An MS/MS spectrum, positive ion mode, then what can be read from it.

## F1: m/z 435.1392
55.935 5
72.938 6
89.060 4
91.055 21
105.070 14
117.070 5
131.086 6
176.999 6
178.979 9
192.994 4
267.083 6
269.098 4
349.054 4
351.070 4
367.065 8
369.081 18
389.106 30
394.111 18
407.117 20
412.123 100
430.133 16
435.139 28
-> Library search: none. No formula scored well. Fragments with one fitting formula: 131.086 C10H11+, 105.070 C8H9+, 91.055 C7H7+. Retention time: 352 s.

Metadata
Instrument: q-exactive plus
Run type: pooled QC
Project: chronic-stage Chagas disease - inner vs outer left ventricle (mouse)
Keywords: Chagas disease, chronic-stage, mouse model, chemical cartography, left ventricle, spatial mapping
